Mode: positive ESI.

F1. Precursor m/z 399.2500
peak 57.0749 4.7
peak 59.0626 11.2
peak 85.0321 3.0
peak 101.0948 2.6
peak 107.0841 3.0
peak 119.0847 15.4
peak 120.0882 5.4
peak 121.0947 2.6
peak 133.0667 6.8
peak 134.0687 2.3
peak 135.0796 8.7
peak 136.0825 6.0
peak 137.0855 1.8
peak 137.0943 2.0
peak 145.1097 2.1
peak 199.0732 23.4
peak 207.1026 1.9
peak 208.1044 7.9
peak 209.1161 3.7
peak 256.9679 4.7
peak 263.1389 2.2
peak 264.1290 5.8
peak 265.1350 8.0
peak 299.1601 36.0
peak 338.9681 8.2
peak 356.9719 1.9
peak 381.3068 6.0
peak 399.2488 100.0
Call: The ion is C18H40O7P+. This scan alone may not settle the call. Retention 1.3 min.

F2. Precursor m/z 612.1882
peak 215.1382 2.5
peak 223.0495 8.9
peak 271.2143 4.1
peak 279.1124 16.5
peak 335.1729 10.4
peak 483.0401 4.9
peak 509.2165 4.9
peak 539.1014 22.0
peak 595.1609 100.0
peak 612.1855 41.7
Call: Candidate ion formulas, none certain: C22H34N3O17+ 0.39. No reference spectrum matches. Retention 1.3 min.

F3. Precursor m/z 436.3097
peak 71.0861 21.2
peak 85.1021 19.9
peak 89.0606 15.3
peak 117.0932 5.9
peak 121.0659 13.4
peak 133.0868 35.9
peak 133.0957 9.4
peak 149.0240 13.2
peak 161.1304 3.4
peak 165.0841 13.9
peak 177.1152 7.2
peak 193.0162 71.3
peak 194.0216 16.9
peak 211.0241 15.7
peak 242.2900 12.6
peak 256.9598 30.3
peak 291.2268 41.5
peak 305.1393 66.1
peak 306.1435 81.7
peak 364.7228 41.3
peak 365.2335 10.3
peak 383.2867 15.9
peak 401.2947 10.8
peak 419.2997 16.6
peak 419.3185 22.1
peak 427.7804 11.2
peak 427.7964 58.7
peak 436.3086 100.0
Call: By mass alone: 133.0868 C6H13O3+, 121.0659 C8H9O+, 89.0606 C4H9O2+, 85.1021 C6H13+, 71.0861 C5H11+. Possible markers: 133.0868 (polyethylene glycol unit), 89.0606 (polyethylene glycol unit). No formula scored well. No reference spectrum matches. Retention 1.3 min.

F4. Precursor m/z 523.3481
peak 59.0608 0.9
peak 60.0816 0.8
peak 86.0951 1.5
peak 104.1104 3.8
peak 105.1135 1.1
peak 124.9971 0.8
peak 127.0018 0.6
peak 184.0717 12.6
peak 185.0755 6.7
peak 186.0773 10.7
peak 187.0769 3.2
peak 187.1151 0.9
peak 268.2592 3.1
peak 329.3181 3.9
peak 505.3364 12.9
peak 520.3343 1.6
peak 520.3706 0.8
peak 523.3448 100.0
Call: By mass alone: 60.0816 C3H10N+, 59.0608 C2H7N2+. No formula scored well. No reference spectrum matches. Retention 1.4 min.

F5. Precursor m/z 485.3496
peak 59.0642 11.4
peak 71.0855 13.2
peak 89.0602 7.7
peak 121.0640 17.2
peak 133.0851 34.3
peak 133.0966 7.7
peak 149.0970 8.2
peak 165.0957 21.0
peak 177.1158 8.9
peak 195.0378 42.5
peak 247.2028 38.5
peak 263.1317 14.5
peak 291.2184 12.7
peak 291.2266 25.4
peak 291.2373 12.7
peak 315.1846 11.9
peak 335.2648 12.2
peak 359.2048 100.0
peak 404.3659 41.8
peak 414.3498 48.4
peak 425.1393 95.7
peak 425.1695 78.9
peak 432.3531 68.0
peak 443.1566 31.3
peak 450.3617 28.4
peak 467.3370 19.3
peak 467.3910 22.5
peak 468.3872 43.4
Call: By mass alone: 149.0970 C10H13O+, 133.0966 C5H13N2O2+, 89.0602 C4H9O2+, 71.0855 C5H11+. No formula scored well. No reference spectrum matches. Retention 1.5 min.

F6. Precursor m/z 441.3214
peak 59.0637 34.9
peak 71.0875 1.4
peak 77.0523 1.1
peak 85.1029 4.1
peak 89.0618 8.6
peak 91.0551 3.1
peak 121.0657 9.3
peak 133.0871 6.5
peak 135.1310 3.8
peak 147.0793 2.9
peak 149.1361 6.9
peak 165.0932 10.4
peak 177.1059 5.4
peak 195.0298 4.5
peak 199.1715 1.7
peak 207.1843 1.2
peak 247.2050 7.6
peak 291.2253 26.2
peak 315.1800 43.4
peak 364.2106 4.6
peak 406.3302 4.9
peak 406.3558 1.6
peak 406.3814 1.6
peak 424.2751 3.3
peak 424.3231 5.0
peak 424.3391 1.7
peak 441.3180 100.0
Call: By mass alone: 133.0871 C6H13O3+, 121.0657 C8H9O+, 91.0551 C7H7+. Possible markers: 133.0871 (polyethylene glycol unit). No formula scored well. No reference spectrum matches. Retention 1.6 min.

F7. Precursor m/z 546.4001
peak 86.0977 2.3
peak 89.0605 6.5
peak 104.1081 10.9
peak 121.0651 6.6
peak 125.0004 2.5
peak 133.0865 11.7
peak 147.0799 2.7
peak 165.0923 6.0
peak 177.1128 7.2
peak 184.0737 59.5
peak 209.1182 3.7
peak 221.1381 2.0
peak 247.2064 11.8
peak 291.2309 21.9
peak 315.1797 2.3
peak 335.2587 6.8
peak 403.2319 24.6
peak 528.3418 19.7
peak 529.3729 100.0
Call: By mass alone: 104.1081 C5H14NO+, 89.0605 C4H9O2+. No formula scored well. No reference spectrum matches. Retention 1.6 min.

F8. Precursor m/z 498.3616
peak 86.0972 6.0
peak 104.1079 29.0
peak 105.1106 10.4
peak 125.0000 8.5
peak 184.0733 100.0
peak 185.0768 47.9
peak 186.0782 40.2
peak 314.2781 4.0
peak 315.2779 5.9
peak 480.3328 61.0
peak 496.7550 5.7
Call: By mass alone: 104.1079 C5H14NO+, 86.0972 C5H12N+. Possible markers: 104.1079 (choline). No formula scored well. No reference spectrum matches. Retention 1.7 min.

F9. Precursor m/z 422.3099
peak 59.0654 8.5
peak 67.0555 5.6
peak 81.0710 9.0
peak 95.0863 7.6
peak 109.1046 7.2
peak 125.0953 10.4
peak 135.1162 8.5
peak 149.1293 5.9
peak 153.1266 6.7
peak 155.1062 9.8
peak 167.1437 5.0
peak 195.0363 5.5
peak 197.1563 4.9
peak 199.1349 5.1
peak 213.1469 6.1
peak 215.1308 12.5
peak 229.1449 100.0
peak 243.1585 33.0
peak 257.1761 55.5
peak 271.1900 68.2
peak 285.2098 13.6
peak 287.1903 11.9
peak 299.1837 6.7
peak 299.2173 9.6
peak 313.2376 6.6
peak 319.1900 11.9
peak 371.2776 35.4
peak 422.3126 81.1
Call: By mass alone: 95.0863 C7H11+, 81.0710 C6H9+, 67.0555 C5H7+. No formula scored well. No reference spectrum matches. Retention 1.9 min.

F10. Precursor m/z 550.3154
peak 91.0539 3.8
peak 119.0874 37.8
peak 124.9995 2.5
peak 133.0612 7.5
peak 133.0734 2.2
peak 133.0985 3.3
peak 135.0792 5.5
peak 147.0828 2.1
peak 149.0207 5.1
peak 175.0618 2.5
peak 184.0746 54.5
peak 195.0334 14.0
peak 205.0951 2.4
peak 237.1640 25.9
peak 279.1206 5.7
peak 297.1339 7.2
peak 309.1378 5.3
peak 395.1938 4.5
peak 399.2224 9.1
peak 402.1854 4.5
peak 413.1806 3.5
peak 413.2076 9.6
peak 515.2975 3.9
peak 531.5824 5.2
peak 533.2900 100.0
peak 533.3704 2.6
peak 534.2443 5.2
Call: Precursor loses NH3 to 533.2900. No formula scored well. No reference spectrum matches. Retention 1.9 min.

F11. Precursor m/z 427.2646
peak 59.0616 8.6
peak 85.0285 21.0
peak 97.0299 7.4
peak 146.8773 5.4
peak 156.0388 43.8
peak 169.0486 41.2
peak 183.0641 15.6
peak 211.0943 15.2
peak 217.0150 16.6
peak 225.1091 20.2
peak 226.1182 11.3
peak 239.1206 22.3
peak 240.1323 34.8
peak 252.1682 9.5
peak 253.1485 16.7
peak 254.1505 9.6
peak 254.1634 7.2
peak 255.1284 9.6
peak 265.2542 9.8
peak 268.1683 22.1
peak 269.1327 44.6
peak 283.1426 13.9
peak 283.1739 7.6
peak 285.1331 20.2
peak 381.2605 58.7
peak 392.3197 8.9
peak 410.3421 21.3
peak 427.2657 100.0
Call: Precursor loses CH2O2 to 381.2605. By mass alone: 85.0285 C4H5O2+, 59.0616 C2H7N2+. No formula scored well. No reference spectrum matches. Retention 2.0 min.

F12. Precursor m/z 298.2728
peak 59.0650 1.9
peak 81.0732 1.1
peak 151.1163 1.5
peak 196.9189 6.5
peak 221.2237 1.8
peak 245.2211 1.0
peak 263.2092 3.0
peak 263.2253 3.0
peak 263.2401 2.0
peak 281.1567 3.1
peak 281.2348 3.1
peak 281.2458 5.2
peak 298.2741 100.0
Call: The ion is C18H36NO2+. Retention 2.0 min.

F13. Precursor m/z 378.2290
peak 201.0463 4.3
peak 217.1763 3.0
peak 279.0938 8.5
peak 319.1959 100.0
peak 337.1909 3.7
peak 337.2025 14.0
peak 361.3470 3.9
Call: No formula scored well. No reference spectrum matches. Retention 2.0 min.

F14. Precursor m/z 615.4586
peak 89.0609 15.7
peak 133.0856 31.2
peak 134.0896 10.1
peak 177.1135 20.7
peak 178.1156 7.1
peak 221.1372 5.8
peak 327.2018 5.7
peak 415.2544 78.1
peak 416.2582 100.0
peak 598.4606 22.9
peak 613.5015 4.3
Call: The ion is C36H64NaO6+. Another ion of the same compound would help confirm this. Retention 2.0 min.

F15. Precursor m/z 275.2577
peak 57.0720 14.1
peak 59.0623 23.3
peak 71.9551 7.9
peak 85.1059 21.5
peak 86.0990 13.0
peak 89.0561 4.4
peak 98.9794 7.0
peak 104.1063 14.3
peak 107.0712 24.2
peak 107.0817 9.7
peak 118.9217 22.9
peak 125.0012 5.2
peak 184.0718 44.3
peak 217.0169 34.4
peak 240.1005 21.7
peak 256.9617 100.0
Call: By mass alone: 107.0712 C4H11O3+. No formula scored well. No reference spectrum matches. Retention 2.0 min.

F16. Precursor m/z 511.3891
peak 86.0980 4.9
peak 104.1078 23.2 "C5H14NO+"
peak 105.1111 6.4
peak 125.0007 6.6 "C2H6O4P+"
peak 166.0624 2.2
peak 184.0736 100.0 "C5H15NO4P+"
peak 185.0766 31.1
peak 258.1109 2.3
peak 328.2928 7.1
peak 434.2788 2.2
peak 493.3480 53.6
peak 509.7141 3.3
Call: Likely formula C25H52NO6P ([M+NH4]+, ion C25H56N2O6P+). Class: Glycerophospholipids. Retention 2.1 min.

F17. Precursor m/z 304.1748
peak 69.0360 9.2
peak 111.1132 4.3
peak 113.0607 100.0 "C6H9O2+"
peak 184.0727 3.1
peak 287.1444 5.4
peak 287.1641 4.2
peak 304.1706 10.1
Call: Ion formula probably C14H26NO6+. The call may need more than this one scan. Retention 2.1 min.
Candidates for C14H22O6 [M+NH4]+, with the chance of each: 0.38 C=C(C)C(=O)OCCOCCOCCOC(=O)C(=C)C; 0.62 none of these

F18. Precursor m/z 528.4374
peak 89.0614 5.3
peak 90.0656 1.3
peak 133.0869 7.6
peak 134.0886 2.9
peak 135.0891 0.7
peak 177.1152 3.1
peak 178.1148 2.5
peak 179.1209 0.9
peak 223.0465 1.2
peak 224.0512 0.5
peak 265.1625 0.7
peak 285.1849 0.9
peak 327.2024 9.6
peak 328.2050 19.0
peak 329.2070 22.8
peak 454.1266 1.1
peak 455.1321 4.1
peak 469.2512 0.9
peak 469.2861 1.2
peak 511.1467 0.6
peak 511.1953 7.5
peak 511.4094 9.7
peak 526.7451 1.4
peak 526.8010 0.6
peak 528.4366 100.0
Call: Ion formula probably C27H60NO8+. What was isolated is the M+2 isotope of that ion. Retention 2.1 min.

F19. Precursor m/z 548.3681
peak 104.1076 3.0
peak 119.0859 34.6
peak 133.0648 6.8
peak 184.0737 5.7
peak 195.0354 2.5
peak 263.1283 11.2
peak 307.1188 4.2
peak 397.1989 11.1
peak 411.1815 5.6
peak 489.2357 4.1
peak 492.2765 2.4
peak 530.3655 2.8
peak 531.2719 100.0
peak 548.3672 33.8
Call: The ion is C28H55NO7P+. Retention 2.1 min.

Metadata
Source: Homo sapiens
Study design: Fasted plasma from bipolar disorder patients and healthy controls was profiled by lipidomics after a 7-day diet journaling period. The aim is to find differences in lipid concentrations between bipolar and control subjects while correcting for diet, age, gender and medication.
Material: fasted plasma
Method: positive mode QTOF
Clinical group: healthy control
Study: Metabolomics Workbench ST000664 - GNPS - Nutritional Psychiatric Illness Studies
